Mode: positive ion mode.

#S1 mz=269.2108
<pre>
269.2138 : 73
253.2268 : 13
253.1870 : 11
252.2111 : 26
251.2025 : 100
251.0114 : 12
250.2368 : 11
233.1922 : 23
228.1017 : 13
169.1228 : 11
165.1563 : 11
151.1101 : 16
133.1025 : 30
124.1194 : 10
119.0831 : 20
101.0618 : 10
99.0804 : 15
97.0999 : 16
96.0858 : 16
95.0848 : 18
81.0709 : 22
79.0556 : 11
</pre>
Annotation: Fragments with one fitting formula: 169.1228 C10H17O2+, 95.0848 C7H11+. Retention 195 s.

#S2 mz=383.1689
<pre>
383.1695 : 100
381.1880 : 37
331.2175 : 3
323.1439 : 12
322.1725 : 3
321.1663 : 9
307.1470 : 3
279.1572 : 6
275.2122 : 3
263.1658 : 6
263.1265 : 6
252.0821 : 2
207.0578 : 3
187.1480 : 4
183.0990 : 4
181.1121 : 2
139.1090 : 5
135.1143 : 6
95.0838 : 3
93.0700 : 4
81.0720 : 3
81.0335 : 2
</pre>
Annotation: Best ion formula, uncertain: C17H28NaO8+. This scan alone may not settle the call. Retention 176 s.

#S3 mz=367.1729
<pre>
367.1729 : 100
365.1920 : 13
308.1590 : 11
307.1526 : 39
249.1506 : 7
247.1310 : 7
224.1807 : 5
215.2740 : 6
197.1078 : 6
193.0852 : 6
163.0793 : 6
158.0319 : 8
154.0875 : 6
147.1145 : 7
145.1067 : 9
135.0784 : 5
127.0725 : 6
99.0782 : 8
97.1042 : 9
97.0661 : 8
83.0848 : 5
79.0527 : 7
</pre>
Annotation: Best ion formula, uncertain: C17H28NaO7+. Retention 180 s.

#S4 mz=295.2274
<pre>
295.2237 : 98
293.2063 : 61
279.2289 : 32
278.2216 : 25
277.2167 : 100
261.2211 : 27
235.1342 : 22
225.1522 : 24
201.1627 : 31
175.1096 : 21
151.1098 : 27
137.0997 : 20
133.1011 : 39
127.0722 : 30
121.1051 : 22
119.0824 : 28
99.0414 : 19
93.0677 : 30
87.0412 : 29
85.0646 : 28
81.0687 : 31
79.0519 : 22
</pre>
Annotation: Precursor loses H2O to 277.2167. Fragments with one fitting formula: 133.1011 C10H13+. Retention 183 s.

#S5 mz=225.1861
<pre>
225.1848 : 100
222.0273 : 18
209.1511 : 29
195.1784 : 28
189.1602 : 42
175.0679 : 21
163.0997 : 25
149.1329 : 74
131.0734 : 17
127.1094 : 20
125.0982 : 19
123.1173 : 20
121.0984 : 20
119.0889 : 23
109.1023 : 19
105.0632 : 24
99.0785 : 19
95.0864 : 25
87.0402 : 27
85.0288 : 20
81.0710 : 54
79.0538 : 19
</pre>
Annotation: Best ion formula, uncertain: C14H25O2+. Retention 180 s.

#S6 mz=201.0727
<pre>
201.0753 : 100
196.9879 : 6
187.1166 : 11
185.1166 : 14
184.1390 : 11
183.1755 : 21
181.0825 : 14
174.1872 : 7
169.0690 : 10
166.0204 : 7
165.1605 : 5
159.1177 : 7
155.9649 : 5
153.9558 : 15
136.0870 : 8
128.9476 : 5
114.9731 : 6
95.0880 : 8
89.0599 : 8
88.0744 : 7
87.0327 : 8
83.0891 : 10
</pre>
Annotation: Fragments with one fitting formula: 89.0599 C4H9O2+. Often a marker: 89.0599 (polyethylene glycol unit); isomers are possible. Retention 202 s.

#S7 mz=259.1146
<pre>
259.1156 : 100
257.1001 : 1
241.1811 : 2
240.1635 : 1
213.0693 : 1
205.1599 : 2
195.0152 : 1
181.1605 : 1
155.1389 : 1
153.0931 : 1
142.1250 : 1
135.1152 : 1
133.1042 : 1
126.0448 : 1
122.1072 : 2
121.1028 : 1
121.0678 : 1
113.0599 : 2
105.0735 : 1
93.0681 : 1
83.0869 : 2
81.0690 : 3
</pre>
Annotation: Fragments with one fitting formula: 81.0690 C6H9+. Retention 173 s.

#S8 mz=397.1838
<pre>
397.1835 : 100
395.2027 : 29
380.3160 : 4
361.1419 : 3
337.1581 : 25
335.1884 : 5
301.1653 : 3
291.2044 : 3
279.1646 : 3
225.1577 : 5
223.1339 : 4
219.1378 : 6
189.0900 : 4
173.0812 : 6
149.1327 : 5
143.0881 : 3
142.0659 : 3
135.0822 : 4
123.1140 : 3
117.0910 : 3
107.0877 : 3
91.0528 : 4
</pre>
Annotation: Fragments with one fitting formula: 149.1327 C11H17+, 142.0659 C10H8N+. Retention 182 s.

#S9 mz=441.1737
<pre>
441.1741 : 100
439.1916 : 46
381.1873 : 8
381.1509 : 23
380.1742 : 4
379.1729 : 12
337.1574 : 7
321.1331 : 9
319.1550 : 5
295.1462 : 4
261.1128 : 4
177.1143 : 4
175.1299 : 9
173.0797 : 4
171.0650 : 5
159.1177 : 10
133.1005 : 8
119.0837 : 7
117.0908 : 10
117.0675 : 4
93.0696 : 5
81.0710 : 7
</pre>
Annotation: Best ion formula, uncertain: C19H30NaO10+. Estimated probability 0.59. Retention 170 s.
Annotated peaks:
  93.0696 C7H9+
  117.0908 C6H13O2+
  133.1005 C10H13+
  159.1177 C12H15+
  171.0650 C8H11O4+
  173.0797 C8H13O4+
  319.1550 C18H23O5+
  321.1331 C17H21O6+
  379.1729 C18H28NaO7+ loss of CH2O3
  381.1509 C17H26NaO8+ loss of C2H4O2
  441.1741 precursor

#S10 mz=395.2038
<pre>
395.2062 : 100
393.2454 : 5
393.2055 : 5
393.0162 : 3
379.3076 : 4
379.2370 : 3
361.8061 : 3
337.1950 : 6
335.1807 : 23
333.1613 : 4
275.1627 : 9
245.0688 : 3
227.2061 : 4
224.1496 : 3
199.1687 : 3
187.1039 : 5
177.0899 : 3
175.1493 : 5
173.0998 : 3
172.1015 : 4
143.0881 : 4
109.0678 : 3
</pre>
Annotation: Best ion formula, uncertain: C19H32NaO7+. Retention 202 s.

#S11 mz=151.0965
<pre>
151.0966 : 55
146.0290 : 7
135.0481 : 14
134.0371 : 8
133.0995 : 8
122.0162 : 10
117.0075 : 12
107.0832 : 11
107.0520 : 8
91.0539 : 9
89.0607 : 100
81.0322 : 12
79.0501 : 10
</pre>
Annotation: Ion C6H15O4+, likely [M+H]+ of C6H14O4; structure open. Estimated probability 0.85. Retention 166 s.
Annotated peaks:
  89.0607 C4H9O2+ loss of C2H6O2
  151.0966 precursor
Candidates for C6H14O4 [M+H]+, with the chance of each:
  Triethylene glycol, OCCOCCOCCO 0.39
  something else 0.61

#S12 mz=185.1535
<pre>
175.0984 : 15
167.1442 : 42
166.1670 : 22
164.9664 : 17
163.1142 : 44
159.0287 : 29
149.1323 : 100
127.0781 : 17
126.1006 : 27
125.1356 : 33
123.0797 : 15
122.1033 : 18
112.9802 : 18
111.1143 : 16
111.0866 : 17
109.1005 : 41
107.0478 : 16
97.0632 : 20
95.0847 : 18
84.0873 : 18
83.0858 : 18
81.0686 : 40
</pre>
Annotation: Ion C11H21O2+, likely [M+H]+ of C11H20O2; structure open. Much of the strong signal is not assigned to this ion. Retention 181 s.

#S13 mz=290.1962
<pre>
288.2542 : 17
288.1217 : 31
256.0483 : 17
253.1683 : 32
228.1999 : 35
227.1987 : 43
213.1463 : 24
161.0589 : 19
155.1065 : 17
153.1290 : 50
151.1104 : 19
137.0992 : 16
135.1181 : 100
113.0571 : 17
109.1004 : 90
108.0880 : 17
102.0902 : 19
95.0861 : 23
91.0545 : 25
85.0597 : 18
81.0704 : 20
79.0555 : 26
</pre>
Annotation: Fragments with one fitting formula: 109.1004 C8H13+, 95.0861 C7H11+, 81.0704 C6H9+. Retention 169 s.

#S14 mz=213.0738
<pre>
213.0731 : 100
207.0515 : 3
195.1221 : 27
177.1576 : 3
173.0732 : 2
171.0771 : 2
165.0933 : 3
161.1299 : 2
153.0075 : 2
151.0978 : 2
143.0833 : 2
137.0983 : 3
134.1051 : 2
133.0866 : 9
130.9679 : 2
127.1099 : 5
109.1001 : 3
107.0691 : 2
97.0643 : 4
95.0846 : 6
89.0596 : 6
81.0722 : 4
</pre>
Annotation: Fragments with one fitting formula: 133.0866 C6H13O3+, 89.0596 C4H9O2+. Often a marker: 133.0866 (polyethylene glycol unit), 89.0596 (polyethylene glycol unit); isomers are possible. Retention 192 s.

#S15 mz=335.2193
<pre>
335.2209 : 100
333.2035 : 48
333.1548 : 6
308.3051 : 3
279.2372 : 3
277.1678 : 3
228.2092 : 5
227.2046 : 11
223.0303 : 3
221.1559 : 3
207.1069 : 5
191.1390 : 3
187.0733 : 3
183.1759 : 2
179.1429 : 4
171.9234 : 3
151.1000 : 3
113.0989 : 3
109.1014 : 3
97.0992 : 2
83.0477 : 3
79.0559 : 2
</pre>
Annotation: Best ion formula, uncertain: C18H32NaO4+. Retention 193 s.

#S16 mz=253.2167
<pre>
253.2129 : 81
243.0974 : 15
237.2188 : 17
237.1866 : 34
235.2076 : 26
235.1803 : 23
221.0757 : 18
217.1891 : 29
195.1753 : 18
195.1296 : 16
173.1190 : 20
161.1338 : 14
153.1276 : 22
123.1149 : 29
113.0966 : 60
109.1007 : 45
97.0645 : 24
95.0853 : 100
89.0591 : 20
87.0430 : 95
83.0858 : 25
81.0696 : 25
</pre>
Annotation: Candidate ion formulas, none certain: C16H29O2+, score 0.91. If C16H29O2+: fragments: 195.1753 C13H23O+, 153.1276 C10H17O+, 113.0966 C7H13O+, 109.1007 C8H13+, 97.0645 C6H9O+, 95.0853 C7H11+, 87.0430 C4H7O2+, 83.0858 C6H11+, 81.0696 C6H9+. Retention 187 s.

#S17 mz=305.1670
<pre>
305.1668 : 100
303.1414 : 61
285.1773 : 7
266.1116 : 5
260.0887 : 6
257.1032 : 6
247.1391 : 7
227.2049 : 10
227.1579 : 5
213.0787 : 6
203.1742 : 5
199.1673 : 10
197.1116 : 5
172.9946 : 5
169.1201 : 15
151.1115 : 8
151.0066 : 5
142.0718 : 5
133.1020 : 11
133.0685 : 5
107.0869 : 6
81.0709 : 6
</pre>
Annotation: Fragments with one fitting formula: 133.1020 C10H13+. Retention 171 s.

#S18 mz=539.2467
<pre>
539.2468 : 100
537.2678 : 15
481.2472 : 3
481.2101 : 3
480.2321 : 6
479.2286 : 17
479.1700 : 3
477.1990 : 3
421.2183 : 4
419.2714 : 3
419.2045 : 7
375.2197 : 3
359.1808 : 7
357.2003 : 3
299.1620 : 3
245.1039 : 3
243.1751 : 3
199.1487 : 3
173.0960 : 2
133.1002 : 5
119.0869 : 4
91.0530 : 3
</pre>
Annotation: Best ion formula, uncertain: C25H40NaO11+. Estimated probability 0.72. Retention 195 s.
Annotated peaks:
  133.1002 C10H13+
  173.0960 C12H13O+
  199.1487 C15H19+
  243.1751 C17H23O+
  299.1620 C17H24NaO3+
  359.1808 C19H28NaO5+
  421.2183 C21H34NaO7+
  479.2286 C25H35O9+ loss of H5NaO2
  539.2468 precursor

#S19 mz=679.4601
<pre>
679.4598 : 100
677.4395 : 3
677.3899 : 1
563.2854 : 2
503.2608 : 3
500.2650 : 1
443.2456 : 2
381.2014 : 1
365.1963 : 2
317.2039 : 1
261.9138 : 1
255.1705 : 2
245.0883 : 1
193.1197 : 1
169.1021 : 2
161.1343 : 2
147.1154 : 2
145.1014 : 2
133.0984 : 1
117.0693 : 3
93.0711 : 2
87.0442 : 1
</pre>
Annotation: Best ion formula, uncertain: C33H68NaO12+. Another ion of the same compound would help confirm this. Retention 206 s.

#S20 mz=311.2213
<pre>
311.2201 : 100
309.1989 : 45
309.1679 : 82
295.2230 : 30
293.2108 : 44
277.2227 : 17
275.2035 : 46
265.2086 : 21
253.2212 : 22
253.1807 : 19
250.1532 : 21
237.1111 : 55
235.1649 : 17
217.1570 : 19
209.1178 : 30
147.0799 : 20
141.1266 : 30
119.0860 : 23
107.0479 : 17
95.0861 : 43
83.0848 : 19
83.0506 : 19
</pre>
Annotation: Ion C18H31O4+, likely [M+H]+ of C18H30O4; structure open. Retention 199 s.

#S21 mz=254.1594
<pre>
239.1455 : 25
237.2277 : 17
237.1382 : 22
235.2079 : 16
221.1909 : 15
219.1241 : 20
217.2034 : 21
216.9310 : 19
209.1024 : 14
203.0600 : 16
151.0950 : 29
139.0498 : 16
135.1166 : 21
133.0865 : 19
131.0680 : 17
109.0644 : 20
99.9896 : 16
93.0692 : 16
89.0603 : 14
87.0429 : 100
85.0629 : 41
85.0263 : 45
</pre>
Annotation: Precursor loses C2H7N to 209.1024. Fragments with one fitting formula: 139.0498 C6H7N2O2+, 133.0865 C6H13O3+, 89.0603 C4H9O2+. Often a marker: 133.0865 (polyethylene glycol unit); isomers are possible. Retention 166 s.

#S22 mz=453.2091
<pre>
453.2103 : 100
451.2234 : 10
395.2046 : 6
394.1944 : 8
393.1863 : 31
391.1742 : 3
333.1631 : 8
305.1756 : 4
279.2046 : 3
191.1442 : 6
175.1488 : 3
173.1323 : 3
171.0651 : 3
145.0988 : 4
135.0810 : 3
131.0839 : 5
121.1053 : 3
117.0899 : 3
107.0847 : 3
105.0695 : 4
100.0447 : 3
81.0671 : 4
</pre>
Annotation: Best ion formula, uncertain: C21H34NaO9+. Estimated probability 0.80. Retention 185 s.
Annotated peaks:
  105.0695 C8H9+
  107.0847 C8H11+
  117.0899 C6H13O2+
  135.0810 C9H11O+
  171.0651 C8H11O4+
  173.1323 C13H17+
  175.1488 C13H19+
  305.1756 C18H25O4+
  393.1863 C19H30NaO7+ loss of C2H4O2
  394.1944 C19H31NaO7+•
  453.2103 precursor

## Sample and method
MS platform: maXis
Study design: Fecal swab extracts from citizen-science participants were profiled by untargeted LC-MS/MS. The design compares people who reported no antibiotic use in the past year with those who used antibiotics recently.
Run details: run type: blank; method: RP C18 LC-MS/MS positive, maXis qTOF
Dataset: AMG 500 antibiotics 09222016
MassIVE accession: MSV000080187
